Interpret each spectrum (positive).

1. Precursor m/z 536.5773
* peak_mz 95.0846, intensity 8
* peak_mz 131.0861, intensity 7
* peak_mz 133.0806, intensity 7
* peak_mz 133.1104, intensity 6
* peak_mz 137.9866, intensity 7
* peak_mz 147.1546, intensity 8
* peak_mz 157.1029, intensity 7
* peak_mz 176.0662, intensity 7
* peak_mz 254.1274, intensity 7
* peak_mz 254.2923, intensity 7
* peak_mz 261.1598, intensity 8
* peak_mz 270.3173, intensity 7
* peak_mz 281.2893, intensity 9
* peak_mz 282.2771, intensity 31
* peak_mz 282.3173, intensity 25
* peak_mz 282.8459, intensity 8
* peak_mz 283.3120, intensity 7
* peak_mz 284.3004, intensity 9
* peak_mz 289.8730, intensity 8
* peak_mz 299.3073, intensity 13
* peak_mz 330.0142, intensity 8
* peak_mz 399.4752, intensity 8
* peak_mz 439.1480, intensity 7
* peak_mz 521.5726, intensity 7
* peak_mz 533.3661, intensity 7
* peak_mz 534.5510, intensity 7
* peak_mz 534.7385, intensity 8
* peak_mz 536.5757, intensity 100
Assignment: Best ion formula, uncertain: C36H74NO+. This scan alone may not settle the call. Retention 668 s.

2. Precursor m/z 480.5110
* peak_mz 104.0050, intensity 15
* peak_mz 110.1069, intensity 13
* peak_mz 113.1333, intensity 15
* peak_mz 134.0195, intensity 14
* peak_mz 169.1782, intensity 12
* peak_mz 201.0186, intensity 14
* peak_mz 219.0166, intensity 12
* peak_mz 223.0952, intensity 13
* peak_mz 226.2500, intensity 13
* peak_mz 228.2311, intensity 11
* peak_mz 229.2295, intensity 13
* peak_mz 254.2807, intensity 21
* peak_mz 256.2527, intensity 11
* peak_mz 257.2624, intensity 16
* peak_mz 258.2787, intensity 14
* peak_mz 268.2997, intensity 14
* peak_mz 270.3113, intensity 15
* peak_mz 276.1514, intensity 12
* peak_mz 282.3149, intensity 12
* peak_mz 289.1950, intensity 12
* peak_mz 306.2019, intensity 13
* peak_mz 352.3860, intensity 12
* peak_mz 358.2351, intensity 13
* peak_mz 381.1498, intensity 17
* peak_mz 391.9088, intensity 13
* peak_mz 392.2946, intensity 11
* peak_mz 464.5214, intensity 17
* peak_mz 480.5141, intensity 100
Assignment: Best ion formula, uncertain: C32H66NO+. This scan alone may not settle the call. Much of the strong signal is not assigned to this ion. Retention 686 s.

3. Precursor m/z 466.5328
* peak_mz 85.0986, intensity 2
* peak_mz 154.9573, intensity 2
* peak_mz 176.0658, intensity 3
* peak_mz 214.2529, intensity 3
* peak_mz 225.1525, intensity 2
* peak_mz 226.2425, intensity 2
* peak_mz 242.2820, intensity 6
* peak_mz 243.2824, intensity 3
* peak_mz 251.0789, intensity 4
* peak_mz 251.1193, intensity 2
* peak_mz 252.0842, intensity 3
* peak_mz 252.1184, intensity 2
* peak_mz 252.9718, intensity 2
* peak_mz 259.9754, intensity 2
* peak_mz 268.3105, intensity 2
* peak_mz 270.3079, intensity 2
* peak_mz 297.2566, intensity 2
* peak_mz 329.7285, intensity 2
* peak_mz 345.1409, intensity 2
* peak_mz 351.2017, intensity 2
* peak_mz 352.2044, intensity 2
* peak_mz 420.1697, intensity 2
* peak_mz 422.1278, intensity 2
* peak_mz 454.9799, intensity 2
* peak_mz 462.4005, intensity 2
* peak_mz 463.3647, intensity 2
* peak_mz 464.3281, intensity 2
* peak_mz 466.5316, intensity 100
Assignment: Best ion formula, uncertain: C32H68N+. Retention 672 s.

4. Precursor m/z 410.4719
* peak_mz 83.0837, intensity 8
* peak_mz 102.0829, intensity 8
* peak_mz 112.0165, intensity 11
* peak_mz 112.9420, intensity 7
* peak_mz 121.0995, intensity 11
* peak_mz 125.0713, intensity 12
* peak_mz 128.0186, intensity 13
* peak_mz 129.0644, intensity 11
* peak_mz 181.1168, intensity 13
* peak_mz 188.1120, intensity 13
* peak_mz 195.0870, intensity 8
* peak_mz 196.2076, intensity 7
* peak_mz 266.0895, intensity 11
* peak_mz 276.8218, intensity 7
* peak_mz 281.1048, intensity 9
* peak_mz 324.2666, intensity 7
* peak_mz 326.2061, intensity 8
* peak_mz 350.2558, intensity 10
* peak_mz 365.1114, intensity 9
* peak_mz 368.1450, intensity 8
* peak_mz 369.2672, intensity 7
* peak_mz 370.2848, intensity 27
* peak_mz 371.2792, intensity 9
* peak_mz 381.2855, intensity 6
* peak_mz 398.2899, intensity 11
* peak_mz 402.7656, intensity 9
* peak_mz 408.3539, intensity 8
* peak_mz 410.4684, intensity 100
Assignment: Best ion formula, uncertain: C28H60N+. This scan alone may not settle the call. Much of the strong signal is not assigned to this ion. Retention 666 s.

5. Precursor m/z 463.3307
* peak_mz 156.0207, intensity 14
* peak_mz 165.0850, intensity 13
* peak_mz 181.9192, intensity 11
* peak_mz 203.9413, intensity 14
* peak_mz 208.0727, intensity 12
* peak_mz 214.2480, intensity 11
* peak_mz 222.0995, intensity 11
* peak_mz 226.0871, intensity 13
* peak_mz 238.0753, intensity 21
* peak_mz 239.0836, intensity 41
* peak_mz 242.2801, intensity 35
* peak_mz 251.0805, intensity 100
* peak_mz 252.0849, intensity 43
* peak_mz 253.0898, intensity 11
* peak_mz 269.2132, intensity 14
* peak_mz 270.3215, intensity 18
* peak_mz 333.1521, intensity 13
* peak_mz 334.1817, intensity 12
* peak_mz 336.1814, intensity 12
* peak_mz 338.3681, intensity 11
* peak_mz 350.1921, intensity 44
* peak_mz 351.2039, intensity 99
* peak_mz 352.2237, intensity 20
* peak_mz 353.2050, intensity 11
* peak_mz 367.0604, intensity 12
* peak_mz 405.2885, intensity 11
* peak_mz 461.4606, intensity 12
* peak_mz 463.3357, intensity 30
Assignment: Best ion formula, uncertain: C30H43N2O2+. Retention 672 s.
Assigned peaks: 226.0871 C14H12NO2+; 239.0836 C19H11+; 251.0805 C15H11N2O2+; 334.1817 C22H24NO2+; 351.2039 C22H27N2O2+; 352.2237 C23H30NO2+; 405.2885 C27H37N2O+ (C3H6O lost); 463.3357 precursor

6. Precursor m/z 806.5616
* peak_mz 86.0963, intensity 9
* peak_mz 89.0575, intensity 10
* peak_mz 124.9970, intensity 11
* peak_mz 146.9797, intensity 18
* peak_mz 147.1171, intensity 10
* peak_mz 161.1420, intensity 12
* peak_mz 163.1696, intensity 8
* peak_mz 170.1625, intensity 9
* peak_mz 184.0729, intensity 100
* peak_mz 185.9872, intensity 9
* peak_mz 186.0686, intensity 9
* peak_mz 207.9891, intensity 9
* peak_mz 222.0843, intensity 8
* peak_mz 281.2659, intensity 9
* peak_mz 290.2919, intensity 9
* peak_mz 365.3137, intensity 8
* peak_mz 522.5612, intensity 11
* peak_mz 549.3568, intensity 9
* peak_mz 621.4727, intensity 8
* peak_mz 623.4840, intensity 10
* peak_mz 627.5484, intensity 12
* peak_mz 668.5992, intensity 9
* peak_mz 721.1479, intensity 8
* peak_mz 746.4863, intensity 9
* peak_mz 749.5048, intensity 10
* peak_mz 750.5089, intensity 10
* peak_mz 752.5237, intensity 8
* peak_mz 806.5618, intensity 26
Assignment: A weak lead: PC 38:6, C46H80NO8P, [M+H]+. This scan alone may not settle the call. Retention 682 s.
Assigned peaks: 86.0963 C5H12N+; 147.1171 C11H15+; 365.3137 C20H46O3P+; 522.5612 C35H72NO+; 749.5048 C43H74O8P+ (C3H7N lost); 750.5089 C42H73NO8P+ (C4H8 lost); 752.5237 C42H75NO8P+ (C4H6 lost); 806.5618 precursor

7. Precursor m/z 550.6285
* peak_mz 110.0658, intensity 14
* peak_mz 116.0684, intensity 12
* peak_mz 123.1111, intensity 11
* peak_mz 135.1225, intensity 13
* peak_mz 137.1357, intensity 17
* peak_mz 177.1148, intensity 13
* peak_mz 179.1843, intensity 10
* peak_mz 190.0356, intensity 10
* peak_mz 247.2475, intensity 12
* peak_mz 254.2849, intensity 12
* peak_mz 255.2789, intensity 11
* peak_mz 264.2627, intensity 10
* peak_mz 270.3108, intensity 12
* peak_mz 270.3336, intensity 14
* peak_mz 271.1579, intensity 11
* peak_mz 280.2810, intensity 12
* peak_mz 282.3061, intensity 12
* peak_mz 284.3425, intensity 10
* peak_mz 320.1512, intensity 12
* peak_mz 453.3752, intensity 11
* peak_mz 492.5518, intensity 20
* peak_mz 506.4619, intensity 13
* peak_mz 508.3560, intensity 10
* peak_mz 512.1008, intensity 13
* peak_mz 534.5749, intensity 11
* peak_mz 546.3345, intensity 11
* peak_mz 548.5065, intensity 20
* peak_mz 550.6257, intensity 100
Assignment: Best ion formula, uncertain: C38H80N+. Much of the strong signal is not assigned to this ion. Retention 671 s.

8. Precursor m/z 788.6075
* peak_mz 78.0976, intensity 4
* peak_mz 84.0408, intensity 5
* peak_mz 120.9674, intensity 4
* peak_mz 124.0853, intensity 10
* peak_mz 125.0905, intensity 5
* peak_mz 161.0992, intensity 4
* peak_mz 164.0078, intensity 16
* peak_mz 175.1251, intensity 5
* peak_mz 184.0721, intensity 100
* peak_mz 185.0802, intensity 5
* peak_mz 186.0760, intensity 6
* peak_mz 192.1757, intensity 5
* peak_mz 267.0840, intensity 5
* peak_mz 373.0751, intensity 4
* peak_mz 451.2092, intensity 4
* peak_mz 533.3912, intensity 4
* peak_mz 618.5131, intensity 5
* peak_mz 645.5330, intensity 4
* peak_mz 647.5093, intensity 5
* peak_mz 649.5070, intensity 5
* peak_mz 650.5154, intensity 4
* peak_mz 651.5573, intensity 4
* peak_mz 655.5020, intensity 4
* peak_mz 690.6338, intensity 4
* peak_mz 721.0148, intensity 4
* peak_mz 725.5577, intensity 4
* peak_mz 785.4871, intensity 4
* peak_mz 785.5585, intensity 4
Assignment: Best ion formula, uncertain: C44H85NO8P+. The selected precursor is its M+2 isotope peak. Retention 674 s.

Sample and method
Species named by the depositors: Homo sapiens
Mass spectrometer: maXis
Preparation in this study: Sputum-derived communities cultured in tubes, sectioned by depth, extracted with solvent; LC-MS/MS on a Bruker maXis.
This injection: material: sputum culture section
Study: 3D WinCF Tubes
Repository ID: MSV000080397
